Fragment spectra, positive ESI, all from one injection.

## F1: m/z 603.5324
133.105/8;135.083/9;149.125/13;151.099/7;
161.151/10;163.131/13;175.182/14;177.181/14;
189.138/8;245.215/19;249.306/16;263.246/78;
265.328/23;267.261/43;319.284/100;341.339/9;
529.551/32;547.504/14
Tentative composition C39H71O4+. This scan alone may not settle the call. Retention 1034 s.

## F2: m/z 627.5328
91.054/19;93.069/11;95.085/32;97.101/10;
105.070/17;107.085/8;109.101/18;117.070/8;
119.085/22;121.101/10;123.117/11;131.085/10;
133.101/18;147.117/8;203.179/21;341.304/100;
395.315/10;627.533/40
Tentative composition C41H71O4+. Retention 1036 s.

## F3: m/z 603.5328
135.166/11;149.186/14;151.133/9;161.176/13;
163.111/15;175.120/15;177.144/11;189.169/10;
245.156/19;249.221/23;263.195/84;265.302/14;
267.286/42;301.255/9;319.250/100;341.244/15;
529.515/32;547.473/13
Tentative composition C39H71O4+. Retention 1044 s.

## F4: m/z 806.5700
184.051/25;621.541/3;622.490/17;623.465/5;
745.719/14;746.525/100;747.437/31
Tentative composition C46H81NO8P+. Confidence 0.65. Retention 1051 s.

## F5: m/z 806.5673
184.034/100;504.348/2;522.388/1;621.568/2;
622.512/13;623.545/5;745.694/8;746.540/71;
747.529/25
Tentative composition C46H81NO8P+. This scan alone may not settle the call. Retention 1070 s.

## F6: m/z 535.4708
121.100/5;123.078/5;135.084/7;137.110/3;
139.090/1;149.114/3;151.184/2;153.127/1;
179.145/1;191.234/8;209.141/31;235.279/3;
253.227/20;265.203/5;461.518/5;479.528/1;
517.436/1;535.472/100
Ion formula C34H63O4+; adduct and structure open. This scan alone may not settle the call. Retention 1072 s.

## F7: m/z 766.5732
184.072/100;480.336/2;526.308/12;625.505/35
Tentative composition C44H81NO7P+. Confidence 0.82. Retention 1168 s.

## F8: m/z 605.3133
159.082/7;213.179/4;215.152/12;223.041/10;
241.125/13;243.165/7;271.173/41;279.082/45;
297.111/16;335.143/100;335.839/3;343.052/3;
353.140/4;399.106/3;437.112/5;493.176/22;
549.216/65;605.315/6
Ion formula C33H51O6P2+; adduct and structure open. This scan alone may not settle the call. Retention 1209 s.

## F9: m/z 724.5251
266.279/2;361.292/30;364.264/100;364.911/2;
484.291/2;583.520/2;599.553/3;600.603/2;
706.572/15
Ion formula C41H75NO7P+; adduct and structure open. This scan alone may not settle the call. Retention 1209 s.

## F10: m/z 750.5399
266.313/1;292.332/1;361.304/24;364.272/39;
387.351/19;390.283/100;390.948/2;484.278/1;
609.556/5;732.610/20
Tentative composition C43H77NO7P+. This scan alone may not settle the call. Retention 1211 s.

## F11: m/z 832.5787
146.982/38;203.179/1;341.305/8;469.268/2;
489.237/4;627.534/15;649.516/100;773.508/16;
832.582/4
A weak lead: PC 38:4, C46H84NO8P, [M+Na]+. Confidence 0.50. Retention 1241 s.

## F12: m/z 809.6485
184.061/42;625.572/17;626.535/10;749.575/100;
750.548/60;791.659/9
Tentative composition C47H90N2O6P+. This scan alone may not settle the call. Retention 1262 s.

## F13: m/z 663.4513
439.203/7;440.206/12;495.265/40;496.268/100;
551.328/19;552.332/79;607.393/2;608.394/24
Likely Tris(2,4-di-tert-butylphenyl)phosphate, CC(C)(C)c1ccc(OP(=O)(Oc2ccc(C(C)(C)C)cc2C(C)(C)C)Oc2ccc(C(C)(C)C)cc2C(C)(C)C)c(C(C)(C)C)c1 (C42H63O4P, [M+H]+). Retention 1265 s.

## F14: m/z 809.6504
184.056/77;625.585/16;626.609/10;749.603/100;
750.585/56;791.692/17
Tentative composition C47H90N2O6P+. This scan alone may not settle the call. Retention 1271 s.

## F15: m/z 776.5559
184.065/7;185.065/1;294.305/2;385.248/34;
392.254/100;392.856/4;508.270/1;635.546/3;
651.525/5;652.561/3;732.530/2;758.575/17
A weak lead: PE 40:5, C45H80NO8P, [M+H-H2O]+. Confidence 0.68. Retention 1282 s.

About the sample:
Source: Homo sapiens
Instrument: LTQ Velos ETD
Run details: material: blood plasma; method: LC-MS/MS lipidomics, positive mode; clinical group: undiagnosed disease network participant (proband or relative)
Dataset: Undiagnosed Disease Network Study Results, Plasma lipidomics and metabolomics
Keywords: metabolomics, lipidomics, rare disease, undiagnosed diseases, plasma
Repository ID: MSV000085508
